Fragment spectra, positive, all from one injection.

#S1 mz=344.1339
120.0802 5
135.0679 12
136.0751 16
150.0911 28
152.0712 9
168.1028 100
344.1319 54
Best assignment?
Fragments with one fitting formula: 150.0911 C9H12NO+. Elutes at 444 s.

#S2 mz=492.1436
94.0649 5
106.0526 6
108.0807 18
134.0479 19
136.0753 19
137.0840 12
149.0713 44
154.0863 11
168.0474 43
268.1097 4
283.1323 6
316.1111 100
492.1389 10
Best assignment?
Fragments with one fitting formula: 154.0863 C8H12NO2+, 136.0753 C8H10NO+, 108.0807 C7H10N+, 94.0649 C6H8N+. Elutes at 435 s.

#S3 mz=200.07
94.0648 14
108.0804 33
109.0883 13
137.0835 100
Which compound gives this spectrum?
Fragments with one fitting formula: 94.0648 C6H8N+. Elutes at 442 s.

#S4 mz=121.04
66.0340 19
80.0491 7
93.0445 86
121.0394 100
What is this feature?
Fragments with one fitting formula: 93.0445 C5H5N2+, 66.0340 C4H4N+. Elutes at 437 s.

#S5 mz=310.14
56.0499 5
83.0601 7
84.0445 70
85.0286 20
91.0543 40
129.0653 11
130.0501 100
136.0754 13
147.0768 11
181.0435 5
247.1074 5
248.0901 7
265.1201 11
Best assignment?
Fragments with one fitting formula: 147.0768 C5H11N2O3+, 136.0754 C8H10NO+, 130.0501 C5H8NO3+, 91.0543 C7H7+, 85.0286 C4H5O2+, 84.0445 C4H6NO+, 83.0601 C4H7N2+. Elutes at 433 s.

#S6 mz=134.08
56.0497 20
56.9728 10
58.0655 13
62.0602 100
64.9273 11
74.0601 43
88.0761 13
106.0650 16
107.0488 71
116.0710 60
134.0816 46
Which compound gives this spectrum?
Fragments with one fitting formula: 116.0710 C5H10NO2+, 88.0761 C4H10NO+, 74.0601 C3H8NO+, 62.0602 C2H8NO+, 58.0655 C3H8N+, 56.0497 C3H6N+. Elutes at 436 s.

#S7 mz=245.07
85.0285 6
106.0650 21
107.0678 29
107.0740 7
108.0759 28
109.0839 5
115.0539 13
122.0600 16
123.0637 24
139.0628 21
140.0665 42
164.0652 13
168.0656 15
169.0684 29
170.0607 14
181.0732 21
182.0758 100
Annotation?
Fragments with one fitting formula: 168.0656 C8H10NO3+, 122.0600 C7H8NO+, 115.0539 C9H7+, 106.0650 C7H8N+, 85.0285 C4H5O2+. Elutes at 438 s.

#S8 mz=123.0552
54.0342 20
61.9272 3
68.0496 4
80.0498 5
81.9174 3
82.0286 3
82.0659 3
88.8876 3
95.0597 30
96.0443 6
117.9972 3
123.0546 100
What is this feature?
Fragments with one fitting formula: 96.0443 C5H6NO+, 82.0286 C4H4NO+, 80.0498 C5H6N+, 68.0496 C4H6N+, 54.0342 C3H4N+. Elutes at 438 s.

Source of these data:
Sample origin: Homo sapiens
Instrument: Q Exactive
Clinical group: resistant hypertension patients
Extract: chloroform/methanol/water (1:3:1)
Smoking: NonSmoker
Material: urine
Method: pHILIC, Q Exactive, positive mode MS/MS
Project: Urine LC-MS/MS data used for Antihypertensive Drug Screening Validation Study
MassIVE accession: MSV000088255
